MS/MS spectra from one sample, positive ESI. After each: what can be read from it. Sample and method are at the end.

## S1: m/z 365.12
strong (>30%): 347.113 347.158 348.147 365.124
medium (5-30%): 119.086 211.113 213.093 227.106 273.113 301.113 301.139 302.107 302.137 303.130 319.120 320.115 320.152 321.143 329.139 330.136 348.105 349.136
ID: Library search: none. Formula: undetermined. Fragments with one fitting formula: 119.086 C9H11+. tR 3.5 min.

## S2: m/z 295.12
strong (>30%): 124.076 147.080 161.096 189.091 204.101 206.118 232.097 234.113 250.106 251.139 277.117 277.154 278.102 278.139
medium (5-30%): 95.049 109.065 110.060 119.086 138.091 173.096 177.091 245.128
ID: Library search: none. Formula: undetermined. Fragments with one fitting formula: 124.076 C7H10NO+, 119.086 C9H11+, 110.060 C6H8NO+, 109.065 C7H9O+, 95.049 C6H7O+. tR 3.3 min.

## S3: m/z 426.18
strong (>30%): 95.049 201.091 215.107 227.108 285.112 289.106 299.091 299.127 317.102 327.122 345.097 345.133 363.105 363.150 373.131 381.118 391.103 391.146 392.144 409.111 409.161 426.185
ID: Likely iron adduct ion: FeC17H35N2O5Na+. Confidence 0.62. tR 3.4 min.

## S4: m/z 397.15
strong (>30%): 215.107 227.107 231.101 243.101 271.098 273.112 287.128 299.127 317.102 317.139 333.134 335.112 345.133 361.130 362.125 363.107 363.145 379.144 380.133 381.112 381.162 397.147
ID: Likely calcium adduct ion: CaC16H30O7Na+. Confidence 0.69. tR 3.6 min.

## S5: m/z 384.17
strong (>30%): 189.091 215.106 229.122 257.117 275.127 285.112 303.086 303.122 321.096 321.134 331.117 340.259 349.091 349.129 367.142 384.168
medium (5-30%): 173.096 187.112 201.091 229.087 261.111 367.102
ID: Likely calcium adduct ion: CaC18H29N2O3Na+. Confidence 0.63. tR 3.6 min.

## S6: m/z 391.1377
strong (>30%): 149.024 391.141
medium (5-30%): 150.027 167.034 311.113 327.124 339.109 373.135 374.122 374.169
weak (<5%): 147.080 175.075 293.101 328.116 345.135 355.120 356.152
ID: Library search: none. Formula: undetermined. tR 3.5 min.

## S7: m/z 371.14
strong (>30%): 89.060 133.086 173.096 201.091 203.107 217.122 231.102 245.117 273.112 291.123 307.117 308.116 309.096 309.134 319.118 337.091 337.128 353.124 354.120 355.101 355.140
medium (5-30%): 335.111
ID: Likely calcium adduct ion: CaC13H31O7S+. Confidence 0.67. tR 3.5 min.

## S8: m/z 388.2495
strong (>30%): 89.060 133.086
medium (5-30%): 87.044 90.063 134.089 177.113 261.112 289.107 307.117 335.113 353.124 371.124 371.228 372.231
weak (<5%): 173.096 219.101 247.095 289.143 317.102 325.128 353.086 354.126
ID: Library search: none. Formula: undetermined. Fragments with one fitting formula: 133.086 C6H13O3+, 89.060 C4H9O2+, 87.044 C4H7O2+. Commonly read as 133.086 (polyethylene glycol unit), 89.060 (polyethylene glycol unit), though other structures fit. tR 3.5 min.

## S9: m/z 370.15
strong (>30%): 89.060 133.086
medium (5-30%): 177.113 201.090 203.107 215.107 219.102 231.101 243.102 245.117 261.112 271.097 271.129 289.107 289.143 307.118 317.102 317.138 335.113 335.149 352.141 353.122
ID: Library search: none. Formula: undetermined. Fragments with one fitting formula: 133.086 C6H13O3+, 89.060 C4H9O2+. Commonly read as 133.086 (polyethylene glycol unit), 89.060 (polyethylene glycol unit), though other structures fit. tR 3.6 min.

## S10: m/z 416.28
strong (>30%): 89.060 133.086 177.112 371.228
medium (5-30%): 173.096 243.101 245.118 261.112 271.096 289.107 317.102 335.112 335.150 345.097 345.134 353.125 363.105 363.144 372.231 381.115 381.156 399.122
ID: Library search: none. Formula: undetermined. Fragments with one fitting formula: 133.086 C6H13O3+, 89.060 C4H9O2+. Commonly read as 133.086 (polyethylene glycol unit), 89.060 (polyethylene glycol unit), though other structures fit. tR 3.6 min.

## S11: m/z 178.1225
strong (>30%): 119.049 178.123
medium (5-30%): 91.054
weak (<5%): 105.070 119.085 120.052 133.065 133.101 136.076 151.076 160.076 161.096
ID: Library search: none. Formula: undetermined. Fragments with one fitting formula: 136.076 C8H10NO+, 133.101 C10H13+, 119.085 C9H11+, 105.070 C8H9+, 91.054 C7H7+. Commonly read as 91.054 (benzyl or tropylium), though other structures fit. tR 3.5 min.

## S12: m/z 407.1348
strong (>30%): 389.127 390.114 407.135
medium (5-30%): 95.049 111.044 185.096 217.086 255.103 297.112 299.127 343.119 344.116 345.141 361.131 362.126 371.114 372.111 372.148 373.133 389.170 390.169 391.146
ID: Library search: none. Formula: undetermined. tR 3.4 min.

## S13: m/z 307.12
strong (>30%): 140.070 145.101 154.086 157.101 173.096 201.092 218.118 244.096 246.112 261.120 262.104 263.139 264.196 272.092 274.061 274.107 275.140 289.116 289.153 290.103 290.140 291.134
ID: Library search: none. Formula: undetermined. Fragments with one fitting formula: 157.101 C12H13+, 145.101 C11H13+. tR 3.4 min.

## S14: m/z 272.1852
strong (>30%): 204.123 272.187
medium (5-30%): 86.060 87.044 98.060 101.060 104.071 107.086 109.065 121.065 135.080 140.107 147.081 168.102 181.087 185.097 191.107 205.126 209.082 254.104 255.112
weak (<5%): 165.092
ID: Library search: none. Formula: undetermined. Fragments with one fitting formula: 168.102 C9H14NO2+, 109.065 C7H9O+, 107.086 C8H11+, 104.071 C4H10NO2+, 101.060 C5H9O2+, 98.060 C5H8NO+, 87.044 C4H7O2+, 86.060 C4H8NO+. tR 3.5 min.

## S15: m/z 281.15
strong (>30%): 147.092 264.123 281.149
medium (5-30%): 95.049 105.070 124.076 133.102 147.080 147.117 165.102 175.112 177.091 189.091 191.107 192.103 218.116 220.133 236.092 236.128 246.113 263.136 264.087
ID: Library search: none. Formula: undetermined. Fragments with one fitting formula: 165.102 C9H13N2O+, 147.117 C11H15+, 147.092 C9H11N2+, 133.102 C10H13+, 124.076 C7H10NO+, 105.070 C8H9+, 95.049 C6H7O+. tR 3.4 min.

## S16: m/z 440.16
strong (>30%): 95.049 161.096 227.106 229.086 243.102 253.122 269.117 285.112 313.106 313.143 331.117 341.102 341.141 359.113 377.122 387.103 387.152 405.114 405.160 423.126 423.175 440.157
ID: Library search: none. Formula: undetermined. Fragments with one fitting formula: 95.049 C6H7O+. tR 3.4 min.

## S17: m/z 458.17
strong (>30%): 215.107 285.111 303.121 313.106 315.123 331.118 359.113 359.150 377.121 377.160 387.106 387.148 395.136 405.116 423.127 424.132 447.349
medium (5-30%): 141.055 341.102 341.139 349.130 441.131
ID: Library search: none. Formula: undetermined. tR 3.4 min.

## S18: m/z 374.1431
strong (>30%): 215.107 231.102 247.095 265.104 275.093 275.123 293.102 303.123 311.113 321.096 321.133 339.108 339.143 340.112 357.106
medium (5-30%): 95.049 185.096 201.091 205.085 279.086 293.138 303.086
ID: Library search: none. Formula: undetermined. Fragments with one fitting formula: 95.049 C6H7O+. tR 3.3 min.

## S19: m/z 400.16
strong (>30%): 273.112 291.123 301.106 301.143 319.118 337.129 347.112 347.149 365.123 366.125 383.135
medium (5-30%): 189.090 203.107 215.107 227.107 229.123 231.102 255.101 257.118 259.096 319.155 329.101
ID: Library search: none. Formula: undetermined. tR 3.5 min.

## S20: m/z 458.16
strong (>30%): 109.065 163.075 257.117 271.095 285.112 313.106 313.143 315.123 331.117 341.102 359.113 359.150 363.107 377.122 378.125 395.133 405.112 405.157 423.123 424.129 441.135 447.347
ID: Likely metal adduct ion. Confidence 0.59. tR 3.6 min.

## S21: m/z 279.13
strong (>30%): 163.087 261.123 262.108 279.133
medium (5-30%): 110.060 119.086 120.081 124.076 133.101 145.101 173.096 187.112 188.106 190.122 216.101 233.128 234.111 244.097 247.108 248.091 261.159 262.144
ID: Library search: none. Formula: undetermined. Fragments with one fitting formula: 124.076 C7H10NO+, 120.081 C8H10N+, 119.086 C9H11+, 110.060 C6H8NO+. tR 3.5 min.

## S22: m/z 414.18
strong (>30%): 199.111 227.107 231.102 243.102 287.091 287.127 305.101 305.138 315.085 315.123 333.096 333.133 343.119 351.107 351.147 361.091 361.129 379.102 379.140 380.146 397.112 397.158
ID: Likely metal adduct ion. Confidence 0.75. tR 3.4 min.

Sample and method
Source given for the study: environmental samples
MS platform: Q Exactive
Preparation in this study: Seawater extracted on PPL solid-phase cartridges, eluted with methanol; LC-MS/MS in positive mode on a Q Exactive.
This injection: material: seawater dissolved organic matter; method: positive mode; extract: PPL solid-phase extraction
Study: Marine DOM Hawaii K-Bay Survey
